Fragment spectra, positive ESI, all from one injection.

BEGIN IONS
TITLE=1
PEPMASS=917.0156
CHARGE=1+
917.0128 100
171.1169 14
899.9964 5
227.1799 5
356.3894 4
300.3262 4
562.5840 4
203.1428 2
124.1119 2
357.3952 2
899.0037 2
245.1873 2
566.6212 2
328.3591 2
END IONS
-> Precursor loses H2O to 899.0037. Small ions: 171.1169 C13H15+, 124.1119 C8H14N+. Formula: undetermined. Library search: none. tR 75.1 min.

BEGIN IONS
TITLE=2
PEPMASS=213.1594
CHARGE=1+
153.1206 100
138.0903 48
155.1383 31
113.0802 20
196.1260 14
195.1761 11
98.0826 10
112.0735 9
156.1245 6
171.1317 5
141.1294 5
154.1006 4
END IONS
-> The ion is C11H21N2O2+. This scan alone may not settle the call. Some main peaks are unassigned, so the spectrum may be mixed. tR 75.2 min.

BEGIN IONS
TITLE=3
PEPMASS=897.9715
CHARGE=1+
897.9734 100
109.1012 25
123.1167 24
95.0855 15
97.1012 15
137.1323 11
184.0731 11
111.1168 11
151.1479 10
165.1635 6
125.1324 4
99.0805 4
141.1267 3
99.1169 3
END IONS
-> Small ions: 165.1635 C12H21+, 151.1479 C11H19+, 137.1323 C10H17+, 125.1324 C9H17+, 123.1167 C9H15+, 111.1168 C8H15+, 109.1012 C8H13+, 99.1169 C7H15+, 97.1012 C7H13+, 95.0855 C7H11+. Formula: undetermined. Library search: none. tR 75.4 min.

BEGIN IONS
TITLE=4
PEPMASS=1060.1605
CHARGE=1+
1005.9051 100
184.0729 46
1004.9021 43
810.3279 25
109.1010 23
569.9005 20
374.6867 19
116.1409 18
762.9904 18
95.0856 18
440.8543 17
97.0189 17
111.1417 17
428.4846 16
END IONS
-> Small ions: 109.1010 C8H13+, 95.0856 C7H11+. Formula: undetermined. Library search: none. tR 75.4 min.

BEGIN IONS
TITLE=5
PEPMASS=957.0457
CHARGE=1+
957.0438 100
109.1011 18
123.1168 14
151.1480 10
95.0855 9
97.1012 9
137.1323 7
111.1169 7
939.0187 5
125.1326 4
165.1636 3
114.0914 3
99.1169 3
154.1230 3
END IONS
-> Small ions: 165.1636 C12H21+, 151.1480 C11H19+, 137.1323 C10H17+, 125.1326 C9H17+, 123.1168 C9H15+, 111.1169 C8H15+, 109.1011 C8H13+, 99.1169 C7H15+, 97.1012 C7H13+, 95.0855 C7H11+. Formula: undetermined. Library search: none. tR 75.5 min.

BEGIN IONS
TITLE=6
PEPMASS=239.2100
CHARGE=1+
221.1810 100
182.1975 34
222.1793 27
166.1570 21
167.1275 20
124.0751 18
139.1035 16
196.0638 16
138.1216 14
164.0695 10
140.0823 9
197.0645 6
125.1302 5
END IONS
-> The ion is C14H27N2O+. This scan alone may not settle the call. Some main peaks are unassigned, so the spectrum may be mixed. tR 75.5 min.

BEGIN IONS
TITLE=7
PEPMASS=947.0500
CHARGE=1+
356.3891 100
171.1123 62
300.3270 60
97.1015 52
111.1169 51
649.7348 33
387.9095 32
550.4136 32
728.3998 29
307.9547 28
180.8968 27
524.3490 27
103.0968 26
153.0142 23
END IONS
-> Small ions: 111.1169 C8H15+, 103.0968 C3H11N4+, 97.1015 C7H13+. Formula: undetermined. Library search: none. tR 75.6 min.

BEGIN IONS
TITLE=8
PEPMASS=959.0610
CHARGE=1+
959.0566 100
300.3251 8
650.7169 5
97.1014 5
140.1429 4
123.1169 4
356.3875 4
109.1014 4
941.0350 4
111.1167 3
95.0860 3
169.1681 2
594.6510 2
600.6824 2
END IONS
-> Small ions: 140.1429 C9H18N+, 123.1169 C9H15+, 111.1167 C8H15+, 109.1014 C8H13+, 97.1014 C7H13+, 95.0860 C7H11+. Formula: undetermined. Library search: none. tR 75.9 min.

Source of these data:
Source: Homo sapiens
Instrument: LTQ Orbitrap Velos
Preparation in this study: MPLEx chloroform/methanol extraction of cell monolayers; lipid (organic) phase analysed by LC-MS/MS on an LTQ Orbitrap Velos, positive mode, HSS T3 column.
Time: 0 h
Material: primary human airway epithelial cells
Treatment: mock infection
Method: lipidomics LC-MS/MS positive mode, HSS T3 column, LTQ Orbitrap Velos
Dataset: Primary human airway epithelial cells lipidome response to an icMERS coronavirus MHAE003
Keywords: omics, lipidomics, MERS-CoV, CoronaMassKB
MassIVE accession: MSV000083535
